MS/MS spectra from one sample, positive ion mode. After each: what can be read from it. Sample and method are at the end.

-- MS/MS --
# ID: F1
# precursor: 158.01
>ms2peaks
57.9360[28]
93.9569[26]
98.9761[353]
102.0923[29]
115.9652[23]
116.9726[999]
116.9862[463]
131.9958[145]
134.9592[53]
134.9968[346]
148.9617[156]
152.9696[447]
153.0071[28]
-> Likely inorganic or metal-containing ion. Elutes at 1080 s.

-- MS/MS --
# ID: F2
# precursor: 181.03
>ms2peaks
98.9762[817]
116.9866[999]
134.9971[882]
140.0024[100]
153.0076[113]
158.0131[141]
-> Reads as calcium adduct ion (CaC9H10Na+). Elutes at 1090 s.

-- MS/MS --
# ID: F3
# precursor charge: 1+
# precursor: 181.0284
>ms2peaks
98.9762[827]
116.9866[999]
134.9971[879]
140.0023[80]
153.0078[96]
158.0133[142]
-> Reads as calcium adduct ion (CaC6H9N2O2+). Elutes at 1101 s.

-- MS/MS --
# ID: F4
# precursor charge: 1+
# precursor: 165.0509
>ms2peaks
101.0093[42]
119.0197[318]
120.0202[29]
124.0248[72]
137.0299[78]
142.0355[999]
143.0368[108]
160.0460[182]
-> Reads as magnesium adduct ion (MgC6H9N2O2+). Elutes at 1087 s.

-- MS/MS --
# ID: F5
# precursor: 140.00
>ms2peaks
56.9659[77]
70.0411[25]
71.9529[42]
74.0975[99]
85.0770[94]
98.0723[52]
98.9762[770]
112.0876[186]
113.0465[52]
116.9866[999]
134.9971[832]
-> Likely inorganic or metal-containing ion. Elutes at 1092 s.

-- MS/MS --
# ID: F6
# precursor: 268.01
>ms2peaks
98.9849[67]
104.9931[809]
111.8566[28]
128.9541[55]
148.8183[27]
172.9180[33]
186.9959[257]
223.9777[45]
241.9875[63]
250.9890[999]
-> Likely inorganic or metal-containing ion. Elutes at 1089 s.

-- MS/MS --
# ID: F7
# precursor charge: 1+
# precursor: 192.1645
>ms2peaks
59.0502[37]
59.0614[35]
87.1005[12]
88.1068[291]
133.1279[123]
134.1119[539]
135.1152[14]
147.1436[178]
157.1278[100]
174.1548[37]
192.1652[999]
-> Unassigned. Elutes at 1093 s.

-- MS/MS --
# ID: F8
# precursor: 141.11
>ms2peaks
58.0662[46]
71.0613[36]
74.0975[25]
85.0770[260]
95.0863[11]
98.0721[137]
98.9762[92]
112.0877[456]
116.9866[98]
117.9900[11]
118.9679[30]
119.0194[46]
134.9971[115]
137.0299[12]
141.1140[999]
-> Unassigned. Elutes at 1086 s.

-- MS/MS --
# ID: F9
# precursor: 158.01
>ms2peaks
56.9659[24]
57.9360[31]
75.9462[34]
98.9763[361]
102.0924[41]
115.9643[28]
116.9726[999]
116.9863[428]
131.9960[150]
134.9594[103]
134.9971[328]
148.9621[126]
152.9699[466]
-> Likely inorganic or metal-containing ion. Elutes at 1102 s.

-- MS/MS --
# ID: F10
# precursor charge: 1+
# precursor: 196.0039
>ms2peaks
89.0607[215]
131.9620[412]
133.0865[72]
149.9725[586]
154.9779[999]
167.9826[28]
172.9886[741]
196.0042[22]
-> Likely inorganic or metal-containing ion. Elutes at 1085 s.

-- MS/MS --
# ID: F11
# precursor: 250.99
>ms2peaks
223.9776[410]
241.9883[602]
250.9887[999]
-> Likely inorganic or metal-containing ion. Elutes at 1090 s.

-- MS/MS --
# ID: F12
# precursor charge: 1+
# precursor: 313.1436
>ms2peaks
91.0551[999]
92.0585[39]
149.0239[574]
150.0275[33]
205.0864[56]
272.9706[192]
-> Small ions: 91.0551 C7H7+. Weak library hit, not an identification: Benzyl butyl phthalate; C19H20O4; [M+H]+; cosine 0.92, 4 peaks. Elutes at 1101 s.

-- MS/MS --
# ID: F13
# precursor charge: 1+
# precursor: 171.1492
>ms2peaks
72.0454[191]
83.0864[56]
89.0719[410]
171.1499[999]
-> Small ions: 89.0719 C3H9N2O+, 83.0864 C6H11+. Elutes at 1089 s.

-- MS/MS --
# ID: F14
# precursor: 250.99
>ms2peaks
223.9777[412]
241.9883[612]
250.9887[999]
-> Likely inorganic or metal-containing ion. Elutes at 1079 s.

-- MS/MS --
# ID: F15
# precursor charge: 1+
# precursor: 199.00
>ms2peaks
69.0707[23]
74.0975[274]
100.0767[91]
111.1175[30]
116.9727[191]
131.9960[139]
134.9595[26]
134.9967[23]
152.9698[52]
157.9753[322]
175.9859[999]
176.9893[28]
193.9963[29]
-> Likely metal adduct ion. Elutes at 1089 s.

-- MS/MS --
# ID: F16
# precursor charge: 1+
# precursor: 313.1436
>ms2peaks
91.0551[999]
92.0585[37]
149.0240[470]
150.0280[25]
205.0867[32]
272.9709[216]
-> Small ions: 91.0551 C7H7+. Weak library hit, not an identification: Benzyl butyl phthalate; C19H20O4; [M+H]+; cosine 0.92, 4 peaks. Elutes at 1090 s.

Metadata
Instrument: Q Exactive
Preparation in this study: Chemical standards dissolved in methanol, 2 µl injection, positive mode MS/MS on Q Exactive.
Run details: run type: standard; material: chemical standards of root exudate compounds; extract: methanol; method: positive mode MS/MS, Q Exactive, 2 µl injection
Project: Library of exudate compounds
